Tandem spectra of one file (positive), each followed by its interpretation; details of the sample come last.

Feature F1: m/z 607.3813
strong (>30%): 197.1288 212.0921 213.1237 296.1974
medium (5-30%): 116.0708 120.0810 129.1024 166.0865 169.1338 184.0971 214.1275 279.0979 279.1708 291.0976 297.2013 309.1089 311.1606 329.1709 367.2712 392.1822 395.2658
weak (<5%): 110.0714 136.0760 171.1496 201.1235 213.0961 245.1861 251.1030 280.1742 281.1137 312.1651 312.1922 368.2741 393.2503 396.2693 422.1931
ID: [M+H]+ of C30H50N6O7; a weak lead is CC(C)C(NC(=O)C1CCCN1)C(=O)NC(C(=O)NC(C(=O)N1CCCC1C(=O)N1CCCC1C(=O)O)C(C)C)C(C)C or something close to it. Likely class: Polypeptides. (p = 0.61). tR 2.5 min.
Possible structures for C30H50N6O7 [M+H]+ (probability): CC(C)C(NC(=O)C1CCCN1)C(=O)NC(C(=O)NC(C(=O)N1CCCC1C(=O)N1CCCC1C(=O)O)C(C)C)C(C)C (61%); CC(C)C(N)C(=O)N1CCCC1C(=O)NC(C(=O)NC(C(=O)N1CCCC1C(=O)N1CCCC1C(=O)O)C(C)C)C(C)C (in silico) (4%); something else (35%)
Assigned peaks: 110.0714 C5H8N3+; 116.0708 C5H10NO2+; 166.0865 C9H12NO2+; 169.1338 C9H17N2O+; 184.0971 C9H14NO3+; 197.1288 C10H17N2O2+; 212.0921 C10H14NO4+; 213.1237 C10H17N2O3+; 279.0979 C13H15N2O5+; 279.1708 C15H23N2O3+; 291.0976 C14H15N2O5+; 296.1974 C15H26N3O3+; 329.1709 C15H25N2O6+; 367.2712 C19H35N4O3+; 392.1822 C19H26N3O6+; 395.2658 C20H35N4O4+; 422.1931 C20H28N3O7+ loss of C10H23N3

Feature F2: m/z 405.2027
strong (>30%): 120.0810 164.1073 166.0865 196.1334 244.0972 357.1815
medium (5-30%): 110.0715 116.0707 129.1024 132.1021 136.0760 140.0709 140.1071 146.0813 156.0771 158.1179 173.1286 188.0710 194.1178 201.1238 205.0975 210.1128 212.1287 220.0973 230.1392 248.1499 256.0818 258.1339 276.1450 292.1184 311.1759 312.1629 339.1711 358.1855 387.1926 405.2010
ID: C21H29N2O6+; most likely C21H28N2O6 as [M+H]+. No structure assigned. (p = 0.73). tR 2.5 min.
Assigned peaks: 116.0707 C5H10NO2+; 132.1021 C6H14NO2+; 136.0760 C8H10NO+; 140.0709 C7H10NO2+; 140.1071 C8H14NO+; 146.0813 C6H12NO3+; 158.1179 C8H16NO2+; 164.1073 C10H14NO+; 166.0865 C9H12NO2+; 173.1286 C8H17N2O2+; 188.0710 C11H10NO2+; 194.1178 C11H16NO2+; 196.1334 C11H18NO2+; 201.1238 C9H17N2O3+; 205.0975 C11H13N2O2+; 210.1128 C11H16NO3+ loss of C10H13NO3; 212.1287 C11H18NO3+ loss of C10H11NO3; 220.0973 C12H14NO3+ loss of C9H15NO3; 230.1392 C11H20NO4+ loss of C10H9NO2; 244.0972 C14H14NO3+ loss of C7H15NO3; 248.1499 C11H22NO5+ loss of C10H7NO; 256.0818 C11H14NO6+ loss of C10H15N; 258.1339 C12H20NO5+ loss of C9H9NO; 276.1450 C12H22NO6+ loss of C9H7N; 292.1184 C15H18NO5+ loss of C6H11NO; 311.1759 C19H23N2O2+ loss of C2H6O4; 339.1711 C20H23N2O3+ loss of CH6O3; 357.1815 C20H25N2O4+ loss of CH4O2; 387.1926 C21H27N2O5+ loss of H2O; 405.2010 C21H29N2O6+ (precursor)

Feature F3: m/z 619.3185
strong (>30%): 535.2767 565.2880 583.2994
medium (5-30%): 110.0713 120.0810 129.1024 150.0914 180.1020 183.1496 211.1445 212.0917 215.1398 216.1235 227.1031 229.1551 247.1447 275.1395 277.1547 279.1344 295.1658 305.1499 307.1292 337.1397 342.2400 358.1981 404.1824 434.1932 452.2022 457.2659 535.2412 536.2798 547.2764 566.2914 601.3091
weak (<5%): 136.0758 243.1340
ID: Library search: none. Tentative formulas, best first: C27H47N4O12+, score 0.19. Mass differences fit 2 H2O to 583.2994, 3 H2O to 565.2880. Fragments with one fitting formula: 150.0914 C9H12NO+, 110.0713 C5H8N3+. tR 2.5 min.

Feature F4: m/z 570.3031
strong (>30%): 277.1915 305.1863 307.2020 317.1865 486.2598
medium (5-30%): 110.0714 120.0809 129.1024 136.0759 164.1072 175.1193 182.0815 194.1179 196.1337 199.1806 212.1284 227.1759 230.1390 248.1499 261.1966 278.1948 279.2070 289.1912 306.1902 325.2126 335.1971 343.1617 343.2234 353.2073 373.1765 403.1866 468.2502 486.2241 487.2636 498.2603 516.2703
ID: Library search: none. Tentative formulas, best first: C27H44N3O10+, score 0.14. Mass differences fit 3 H2O to 516.2703. Fragments with one fitting formula: 164.1072 C10H14NO+, 136.0759 C8H10NO+, 110.0714 C5H8N3+. tR 2.6 min.

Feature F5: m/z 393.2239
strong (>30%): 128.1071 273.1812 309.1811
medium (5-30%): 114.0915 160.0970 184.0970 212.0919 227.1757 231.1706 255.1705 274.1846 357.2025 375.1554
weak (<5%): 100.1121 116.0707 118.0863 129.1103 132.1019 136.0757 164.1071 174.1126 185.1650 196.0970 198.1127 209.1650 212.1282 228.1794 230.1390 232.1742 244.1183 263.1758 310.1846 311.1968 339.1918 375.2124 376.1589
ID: Best ion formula, uncertain: C17H33N2O8+. (p = 0.55). tR 2.6 min.
Assigned peaks: 114.0915 C6H12NO+; 128.1071 C7H14NO+; 160.0970 C7H14NO3+; 184.0970 C9H14NO3+; 212.0919 C10H14NO4+ loss of C7H19NO4; 227.1757 C12H23N2O2+ loss of C5H10O6; 231.1706 C11H23N2O3+ loss of C6H10O5; 255.1705 C13H23N2O3+ loss of C4H10O5; 273.1812 C13H25N2O4+ loss of C4H8O4; 309.1811 C16H25N2O4+ loss of CH8O4; 339.1918 C17H27N2O5+ loss of 3 H2O; 357.2025 C17H29N2O6+ loss of 2 H2O

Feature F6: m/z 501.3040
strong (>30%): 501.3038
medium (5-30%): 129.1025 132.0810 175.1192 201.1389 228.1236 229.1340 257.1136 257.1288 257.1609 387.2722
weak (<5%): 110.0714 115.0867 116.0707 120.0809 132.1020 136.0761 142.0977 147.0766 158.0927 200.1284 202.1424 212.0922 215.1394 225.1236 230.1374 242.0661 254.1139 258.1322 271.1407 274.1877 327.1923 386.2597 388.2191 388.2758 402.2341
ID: C22H41N6O7+; most likely C22H40N6O7 as [M+H]+. No structure assigned. A better scan would help confirm this. (p = 0.81). tR 2.6 min.
Assigned peaks: 110.0714 C5H8N3+; 115.0867 C5H11N2O+; 116.0707 C5H10NO2+; 132.0810 C9H10N+; 132.1020 C6H14NO2+; 136.0761 C8H10NO+; 142.0977 C6H12N3O+; 147.0766 C5H11N2O3+; 158.0927 C6H12N3O2+; 175.1192 C6H15N4O2+; 200.1284 C10H18NO3+; 201.1389 C13H17N2+; 212.0922 C10H14NO4+; 215.1394 C10H19N2O3+; 225.1236 C11H17N2O3+; 229.1340 C14H17N2O+; 242.0661 C10H12NO6+; 254.1139 C11H16N3O4+; 257.1136 C11H17N2O5+; 257.1288 C15H17N2O2+; 257.1609 C11H21N4O3+; 271.1407 C11H19N4O4+; 274.1877 C11H24N5O3+; 327.1923 C16H27N2O5+ loss of C6H14N4O2; 386.2597 C14H36N5O7+ loss of C8H5N; 387.2722 C17H35N6O4+ loss of C5H6O3; 388.2191 C16H30N5O6+ loss of C6H11NO; 402.2341 C17H32N5O6+ loss of C5H9NO; 501.3038 C22H41N6O7+ (precursor)

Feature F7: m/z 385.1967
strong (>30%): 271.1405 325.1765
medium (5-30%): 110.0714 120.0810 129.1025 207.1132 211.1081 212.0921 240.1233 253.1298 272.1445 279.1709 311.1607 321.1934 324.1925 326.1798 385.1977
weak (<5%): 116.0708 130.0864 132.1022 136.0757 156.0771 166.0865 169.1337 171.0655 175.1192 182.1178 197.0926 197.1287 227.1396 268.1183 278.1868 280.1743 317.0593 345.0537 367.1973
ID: Ion formula C18H29N2O7+; adduct and structure open. A better scan would help confirm this. tR 2.6 min.

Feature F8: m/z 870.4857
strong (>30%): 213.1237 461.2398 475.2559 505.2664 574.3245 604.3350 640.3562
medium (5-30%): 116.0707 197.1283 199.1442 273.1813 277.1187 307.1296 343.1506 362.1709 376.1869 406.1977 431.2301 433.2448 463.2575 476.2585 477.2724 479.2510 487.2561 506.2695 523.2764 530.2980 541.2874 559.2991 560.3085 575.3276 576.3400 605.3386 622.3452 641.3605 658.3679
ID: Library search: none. Formula: undetermined. Fragments with one fitting formula: 116.0707 C5H10NO2+. tR 2.6 min.

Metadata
Instrument: Q Exactive
Method: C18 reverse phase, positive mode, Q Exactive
Run type: medium control
Extract: methanol-water (1:1)
Dataset: Populus trees 153 microbial isolates
